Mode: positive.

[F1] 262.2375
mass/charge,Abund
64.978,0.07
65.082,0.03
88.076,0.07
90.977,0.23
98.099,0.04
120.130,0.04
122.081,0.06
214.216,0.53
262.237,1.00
Tentatively N,N-bis(2-hydroxyethyl)decan-1-amine oxide, CCCCCCCCCC[N+]([O-])(CCO)CCO or a related isomer (C14H31NO3, [M+H]+). This scan alone may not settle the call. It comes off at 4.4 min.
Possible structures for C14H31NO3 [M+H]+ (probability): 0.59 N,N-bis(2-hydroxyethyl)decan-1-amine oxide, CCCCCCCCCC[N+]([O-])(CCO)CCO; 0.41 other
Peaks: m/z 262.237 C14H32NO3+ (precursor); m/z 214.216 C13H28NO+ loss of CH4O2; m/z 122.081 C4H12NO3+; m/z 88.076 C4H10NO+

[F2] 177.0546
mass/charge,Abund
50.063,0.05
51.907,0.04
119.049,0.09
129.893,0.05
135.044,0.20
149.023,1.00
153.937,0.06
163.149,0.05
[M+H-H2O]+ of C10H10O4, probably Monoethyl phthalate, CCOC(=O)c1ccccc1C(=O)O. It comes off at 5.0 min.
Possible structures for C10H10O4 [M+H-H2O]+ (probability): 0.71 Monoethyl phthalate, CCOC(=O)c1ccccc1C(=O)O; 0.29 other
Peaks: m/z 149.023 C8H5O3+ loss of C2H4; m/z 135.044 C8H7O2+ loss of C2H2O; m/z 119.049 C8H7O+ loss of C2H2O2

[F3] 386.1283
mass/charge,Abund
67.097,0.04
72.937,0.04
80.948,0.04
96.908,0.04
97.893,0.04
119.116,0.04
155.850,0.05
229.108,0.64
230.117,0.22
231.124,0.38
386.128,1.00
C18H20N5O3S+; most likely C18H19N5O3S as [M+H]+. No structure assigned. It comes off at 5.2 min.
Possible structures for C18H19N5O3S [M+H]+ (probability): 0.30 Nc1ccc(S(=O)(=O)Nc2nc3ccccc3nc2N2CCOCC2)cc1; 0.70 other
Peaks: m/z 386.128 C18H20N5O3S+ (precursor); m/z 231.124 C12H15N4O+; m/z 229.108 C12H13N4O+

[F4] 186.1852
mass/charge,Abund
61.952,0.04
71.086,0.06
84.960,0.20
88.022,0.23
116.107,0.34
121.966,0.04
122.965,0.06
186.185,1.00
Ion formula C11H24NO+; adduct and structure open. This scan alone may not settle the call. It comes off at 5.6 min.

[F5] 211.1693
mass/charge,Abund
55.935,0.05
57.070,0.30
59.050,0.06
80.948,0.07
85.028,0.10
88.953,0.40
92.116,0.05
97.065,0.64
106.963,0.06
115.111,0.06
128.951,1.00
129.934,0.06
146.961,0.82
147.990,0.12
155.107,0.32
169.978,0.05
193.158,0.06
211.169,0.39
C13H23O2+; most likely C13H22O2 as [M+H]+. No structure assigned. Some main peaks are unassigned, so the spectrum may be mixed. It comes off at 5.7 min.

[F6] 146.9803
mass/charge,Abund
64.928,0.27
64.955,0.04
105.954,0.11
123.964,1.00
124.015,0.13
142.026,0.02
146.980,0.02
Reads as inorganic or metal-containing ion. This scan alone may not settle the call. It comes off at 6.1 min.

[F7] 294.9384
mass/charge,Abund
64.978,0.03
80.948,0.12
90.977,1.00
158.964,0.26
Reads as inorganic or metal-containing ion. It comes off at 8.0 min.

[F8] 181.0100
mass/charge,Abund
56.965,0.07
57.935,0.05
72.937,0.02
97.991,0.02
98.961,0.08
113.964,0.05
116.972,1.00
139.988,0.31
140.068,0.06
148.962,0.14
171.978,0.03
Reads as inorganic or metal-containing ion. It comes off at 8.1 min.

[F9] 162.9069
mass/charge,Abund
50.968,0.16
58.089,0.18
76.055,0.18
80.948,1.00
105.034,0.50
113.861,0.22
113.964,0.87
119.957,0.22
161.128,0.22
Reads as inorganic or metal-containing ion. It comes off at 8.2 min.

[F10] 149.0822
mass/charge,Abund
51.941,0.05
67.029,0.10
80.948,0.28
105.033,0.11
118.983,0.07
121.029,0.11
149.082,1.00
Tentative composition C7H9N4+. This scan alone may not settle the call. It comes off at 8.3 min.

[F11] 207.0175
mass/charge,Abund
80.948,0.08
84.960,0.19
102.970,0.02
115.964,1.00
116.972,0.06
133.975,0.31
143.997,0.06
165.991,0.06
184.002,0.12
Reads as inorganic or metal-containing ion. It comes off at 8.4 min.

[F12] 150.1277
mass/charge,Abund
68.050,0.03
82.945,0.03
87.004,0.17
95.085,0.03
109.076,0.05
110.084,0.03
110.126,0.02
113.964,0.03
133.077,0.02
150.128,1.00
Tentative composition C10H16N+. It comes off at 8.4 min.

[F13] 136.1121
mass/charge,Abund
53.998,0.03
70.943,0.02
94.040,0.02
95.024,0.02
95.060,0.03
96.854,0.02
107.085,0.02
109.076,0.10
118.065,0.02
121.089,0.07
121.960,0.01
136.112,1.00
Ion formula C9H14N+; adduct and structure open. It comes off at 8.5 min.

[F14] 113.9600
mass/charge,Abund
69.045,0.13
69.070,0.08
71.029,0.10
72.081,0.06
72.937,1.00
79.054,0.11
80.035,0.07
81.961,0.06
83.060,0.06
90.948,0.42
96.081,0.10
Reads as inorganic or metal-containing ion. It comes off at 8.6 min.

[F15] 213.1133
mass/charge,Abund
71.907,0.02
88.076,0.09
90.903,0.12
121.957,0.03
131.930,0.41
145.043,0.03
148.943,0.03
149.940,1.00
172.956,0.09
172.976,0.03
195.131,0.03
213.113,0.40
Reads as inorganic or metal-containing ion. It comes off at 9.0 min.

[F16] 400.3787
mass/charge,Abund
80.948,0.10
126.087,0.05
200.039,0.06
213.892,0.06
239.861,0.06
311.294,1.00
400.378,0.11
Tentative composition C24H50NO3+. It comes off at 9.0 min.
Peaks: m/z 400.378 C24H50NO3+ (precursor); m/z 311.294 C20H39O2+ loss of C4H11NO

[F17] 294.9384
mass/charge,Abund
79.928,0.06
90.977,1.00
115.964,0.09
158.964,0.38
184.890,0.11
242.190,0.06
Reads as inorganic or metal-containing ion. It comes off at 9.0 min.

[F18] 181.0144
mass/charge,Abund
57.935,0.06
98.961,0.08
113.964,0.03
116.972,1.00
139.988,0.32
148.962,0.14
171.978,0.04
Reads as inorganic or metal-containing ion. It comes off at 9.1 min.

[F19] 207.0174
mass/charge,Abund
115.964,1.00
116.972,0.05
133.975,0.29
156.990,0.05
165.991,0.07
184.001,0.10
Reads as inorganic or metal-containing ion. It comes off at 10.0 min.

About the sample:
Mass spectrometer: Q Exactive
Run type: blank
Study: Fecal characterization test dataset
MassIVE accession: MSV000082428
